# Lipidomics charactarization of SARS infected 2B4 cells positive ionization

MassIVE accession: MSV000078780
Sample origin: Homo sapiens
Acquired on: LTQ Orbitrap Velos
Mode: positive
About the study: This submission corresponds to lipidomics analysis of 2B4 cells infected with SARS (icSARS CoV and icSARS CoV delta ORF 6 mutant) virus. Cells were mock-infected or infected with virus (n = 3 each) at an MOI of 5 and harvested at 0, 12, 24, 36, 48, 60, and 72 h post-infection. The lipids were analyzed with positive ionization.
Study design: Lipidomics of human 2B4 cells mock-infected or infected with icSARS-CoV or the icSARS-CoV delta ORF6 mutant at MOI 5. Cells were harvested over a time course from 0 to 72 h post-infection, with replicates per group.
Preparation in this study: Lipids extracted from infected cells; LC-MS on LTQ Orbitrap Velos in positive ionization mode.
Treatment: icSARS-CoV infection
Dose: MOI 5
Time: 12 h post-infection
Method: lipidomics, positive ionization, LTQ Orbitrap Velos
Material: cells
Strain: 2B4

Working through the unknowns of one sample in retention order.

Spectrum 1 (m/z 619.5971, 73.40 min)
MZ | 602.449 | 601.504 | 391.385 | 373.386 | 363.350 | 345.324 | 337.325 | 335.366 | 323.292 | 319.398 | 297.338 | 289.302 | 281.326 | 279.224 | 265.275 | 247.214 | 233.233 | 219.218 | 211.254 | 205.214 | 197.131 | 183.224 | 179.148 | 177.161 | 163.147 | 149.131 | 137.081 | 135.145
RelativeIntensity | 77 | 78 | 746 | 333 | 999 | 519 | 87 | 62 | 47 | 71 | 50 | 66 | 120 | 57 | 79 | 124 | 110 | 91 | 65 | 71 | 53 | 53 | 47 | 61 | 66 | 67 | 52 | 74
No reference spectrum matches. No confident formula. Small ions: 163.147 C12H19+, 149.131 C11H17+.

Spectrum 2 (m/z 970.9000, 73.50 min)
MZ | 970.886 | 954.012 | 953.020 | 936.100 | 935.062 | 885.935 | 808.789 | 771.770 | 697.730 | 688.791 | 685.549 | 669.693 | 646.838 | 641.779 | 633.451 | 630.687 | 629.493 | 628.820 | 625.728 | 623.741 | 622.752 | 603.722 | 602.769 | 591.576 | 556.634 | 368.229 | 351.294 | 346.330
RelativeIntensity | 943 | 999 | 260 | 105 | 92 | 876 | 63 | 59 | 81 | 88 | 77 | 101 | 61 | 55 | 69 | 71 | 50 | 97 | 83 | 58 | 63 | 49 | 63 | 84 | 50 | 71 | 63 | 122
Tentative composition C63H118NO5+. What was isolated is the M+2 isotope of that ion.

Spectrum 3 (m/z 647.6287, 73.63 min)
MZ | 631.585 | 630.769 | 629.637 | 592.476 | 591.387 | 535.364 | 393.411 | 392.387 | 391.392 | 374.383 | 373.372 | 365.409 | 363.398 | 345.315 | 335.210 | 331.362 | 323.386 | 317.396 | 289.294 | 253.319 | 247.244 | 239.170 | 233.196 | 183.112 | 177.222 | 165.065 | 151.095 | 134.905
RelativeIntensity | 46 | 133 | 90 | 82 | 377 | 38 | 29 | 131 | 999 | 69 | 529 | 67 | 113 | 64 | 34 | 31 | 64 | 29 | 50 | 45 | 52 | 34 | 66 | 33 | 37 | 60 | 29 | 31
Tentative composition C43H83O3+.

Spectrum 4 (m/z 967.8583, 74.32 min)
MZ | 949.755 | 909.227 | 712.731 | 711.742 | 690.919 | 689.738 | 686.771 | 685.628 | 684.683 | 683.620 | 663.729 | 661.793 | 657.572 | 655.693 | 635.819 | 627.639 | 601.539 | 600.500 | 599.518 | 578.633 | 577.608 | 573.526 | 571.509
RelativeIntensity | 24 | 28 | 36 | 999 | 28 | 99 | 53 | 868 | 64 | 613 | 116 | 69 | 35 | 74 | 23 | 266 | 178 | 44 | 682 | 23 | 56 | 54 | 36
Tentative composition C61H116NaO6+. A better scan would help confirm this.

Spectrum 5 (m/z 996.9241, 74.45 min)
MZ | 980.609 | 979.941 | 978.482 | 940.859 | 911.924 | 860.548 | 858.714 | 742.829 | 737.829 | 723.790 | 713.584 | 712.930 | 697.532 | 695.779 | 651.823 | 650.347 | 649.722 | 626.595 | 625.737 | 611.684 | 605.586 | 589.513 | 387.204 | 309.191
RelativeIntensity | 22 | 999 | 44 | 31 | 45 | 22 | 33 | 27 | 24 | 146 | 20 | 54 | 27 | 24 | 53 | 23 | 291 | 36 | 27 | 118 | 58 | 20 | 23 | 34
Tentative composition C65H122NO5+. Another ion of the same compound would help confirm this.

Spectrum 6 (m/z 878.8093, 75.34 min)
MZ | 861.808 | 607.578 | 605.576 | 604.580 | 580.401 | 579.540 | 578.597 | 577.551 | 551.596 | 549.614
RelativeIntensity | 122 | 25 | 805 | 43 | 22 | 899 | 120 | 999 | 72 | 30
Composition C55H108NO6+; not identified further. A better scan would help confirm this.

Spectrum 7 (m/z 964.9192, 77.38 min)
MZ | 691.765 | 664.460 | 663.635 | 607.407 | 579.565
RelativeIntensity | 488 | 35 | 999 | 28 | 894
Composition C61H122NO6+; not identified further.

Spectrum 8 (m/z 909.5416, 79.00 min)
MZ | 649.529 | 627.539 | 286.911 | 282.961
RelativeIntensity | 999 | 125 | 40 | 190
Tentatively the lipid PI 38:4 (C47H83O13P, [M+Na]+). (p = 0.60).
Peak assignments: 627.539: C36H77NaO4P+ | 282.961: C8H5NaO8P+
